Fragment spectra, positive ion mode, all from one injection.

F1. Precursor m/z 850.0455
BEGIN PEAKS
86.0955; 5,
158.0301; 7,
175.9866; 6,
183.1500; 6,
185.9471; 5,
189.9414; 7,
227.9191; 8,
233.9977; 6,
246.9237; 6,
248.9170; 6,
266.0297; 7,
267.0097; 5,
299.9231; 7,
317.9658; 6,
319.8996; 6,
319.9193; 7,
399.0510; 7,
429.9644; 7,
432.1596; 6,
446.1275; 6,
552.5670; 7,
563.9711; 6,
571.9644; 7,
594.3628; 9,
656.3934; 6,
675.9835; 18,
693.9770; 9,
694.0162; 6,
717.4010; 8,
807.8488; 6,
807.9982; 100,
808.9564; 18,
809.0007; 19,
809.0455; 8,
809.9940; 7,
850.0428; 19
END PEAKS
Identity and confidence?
Neutral losses: C3H6 to 807.9982. By mass alone: 86.0955 C5H12N+. Retention 2.6 min.

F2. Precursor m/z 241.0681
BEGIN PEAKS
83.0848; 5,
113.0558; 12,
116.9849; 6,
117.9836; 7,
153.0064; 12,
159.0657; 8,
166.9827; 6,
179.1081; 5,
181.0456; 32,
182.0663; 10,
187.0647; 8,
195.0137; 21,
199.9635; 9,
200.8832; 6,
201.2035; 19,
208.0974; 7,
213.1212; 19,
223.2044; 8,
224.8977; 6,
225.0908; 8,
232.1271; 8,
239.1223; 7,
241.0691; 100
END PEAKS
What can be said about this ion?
Best ion formula, uncertain: C9H14NaO6+. Retention 2.6 min.

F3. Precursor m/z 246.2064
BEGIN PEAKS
75.0591; 6,
95.0467; 5,
107.0595; 4,
116.9868; 3,
125.0775; 7,
129.0712; 4,
134.0805; 100 "C5H12NO3+",
135.0848; 10,
139.0251; 7,
147.9823; 5,
151.0463; 3,
158.0316; 6,
166.9985; 4,
174.0582; 6,
178.0314; 7,
183.1145; 4,
197.9875; 4,
204.1683; 4,
213.0901; 3,
215.0899; 6,
219.0265; 4,
246.2048; 80 "precursor"
END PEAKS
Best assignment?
Best ion formula, uncertain: C13H28NO3+. Retention 3.0 min.

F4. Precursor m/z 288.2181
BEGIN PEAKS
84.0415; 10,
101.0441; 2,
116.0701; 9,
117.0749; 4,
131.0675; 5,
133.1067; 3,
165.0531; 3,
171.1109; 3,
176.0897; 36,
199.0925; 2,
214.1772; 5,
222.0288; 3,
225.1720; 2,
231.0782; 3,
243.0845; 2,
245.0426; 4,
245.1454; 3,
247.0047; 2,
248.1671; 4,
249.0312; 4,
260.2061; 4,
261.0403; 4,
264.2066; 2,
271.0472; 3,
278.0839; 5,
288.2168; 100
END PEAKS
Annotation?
Best ion formula, uncertain: C15H30NO4+. A better scan would help confirm this. Retention 3.2 min.

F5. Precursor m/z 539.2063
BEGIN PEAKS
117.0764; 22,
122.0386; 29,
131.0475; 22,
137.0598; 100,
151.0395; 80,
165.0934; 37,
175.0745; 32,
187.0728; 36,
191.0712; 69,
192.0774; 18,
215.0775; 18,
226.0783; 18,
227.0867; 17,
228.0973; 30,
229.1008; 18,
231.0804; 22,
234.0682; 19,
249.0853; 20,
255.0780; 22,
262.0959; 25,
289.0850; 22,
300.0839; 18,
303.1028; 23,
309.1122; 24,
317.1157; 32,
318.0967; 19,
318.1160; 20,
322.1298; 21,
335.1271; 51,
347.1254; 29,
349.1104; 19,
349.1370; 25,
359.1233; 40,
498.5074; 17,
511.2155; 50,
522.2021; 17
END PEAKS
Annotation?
Ranked ion formulas (unconfirmed): C26H36KN4O4S+ (score 0.53, explains 100%). If right, neutral C26H36N4O4S, [M+K]+. Assuming C26H36KN4O4S+: peaks explained: 511.2155 C25H36KN4O3S+, 359.1233 C22H24KS+, 347.1254 C18H20KN4O+, 322.1298 C17H21KN3O+, 318.1160 C17H20NO3S+, 249.0853 C12H13N2O4+, 228.0973 C9H14N3O4+, 191.0712 C11H11O3+, 187.0728 C7H16KO3+, 175.0745 C11H11O2+, 165.0934 C7H17O2S+, 151.0395 C8H7O3+, 137.0598 C8H9O2+. Retention 3.5 min.

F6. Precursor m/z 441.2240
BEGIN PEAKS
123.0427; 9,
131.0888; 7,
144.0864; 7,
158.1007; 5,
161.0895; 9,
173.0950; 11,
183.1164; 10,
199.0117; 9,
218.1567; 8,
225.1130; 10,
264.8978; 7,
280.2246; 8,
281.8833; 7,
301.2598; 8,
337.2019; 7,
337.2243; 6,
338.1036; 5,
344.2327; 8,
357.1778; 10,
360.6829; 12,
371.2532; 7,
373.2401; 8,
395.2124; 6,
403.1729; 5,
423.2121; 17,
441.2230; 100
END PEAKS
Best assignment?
Composition C24H34NaO6+; not identified further. This ion alone may not settle the call. Retention 3.9 min.

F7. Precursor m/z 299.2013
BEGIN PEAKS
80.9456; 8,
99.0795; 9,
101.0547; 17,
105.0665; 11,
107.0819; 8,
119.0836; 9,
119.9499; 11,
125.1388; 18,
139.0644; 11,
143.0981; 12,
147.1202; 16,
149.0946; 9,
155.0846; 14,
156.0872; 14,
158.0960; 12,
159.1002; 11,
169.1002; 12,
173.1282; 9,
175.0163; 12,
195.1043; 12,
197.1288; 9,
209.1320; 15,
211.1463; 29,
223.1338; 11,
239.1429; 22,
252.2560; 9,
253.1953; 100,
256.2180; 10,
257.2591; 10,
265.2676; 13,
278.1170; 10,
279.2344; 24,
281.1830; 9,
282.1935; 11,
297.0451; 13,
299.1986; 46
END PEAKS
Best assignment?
Composition C20H27O2+; not identified further. Some main peaks are unassigned, so the spectrum may be mixed. Retention 5.4 min.

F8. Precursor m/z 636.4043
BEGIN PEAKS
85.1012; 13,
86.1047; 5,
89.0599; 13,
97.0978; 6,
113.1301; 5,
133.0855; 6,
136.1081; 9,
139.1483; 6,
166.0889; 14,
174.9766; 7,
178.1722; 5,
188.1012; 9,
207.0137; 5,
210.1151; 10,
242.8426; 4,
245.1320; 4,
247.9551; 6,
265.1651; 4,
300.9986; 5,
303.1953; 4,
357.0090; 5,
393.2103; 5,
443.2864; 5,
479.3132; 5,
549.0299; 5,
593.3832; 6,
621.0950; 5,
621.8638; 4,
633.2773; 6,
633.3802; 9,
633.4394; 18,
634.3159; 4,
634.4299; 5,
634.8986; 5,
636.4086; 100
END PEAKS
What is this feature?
By mass alone: 139.1483 C10H19+, 89.0599 C4H9O2+, 85.1012 C6H13+. Retention 6.2 min.
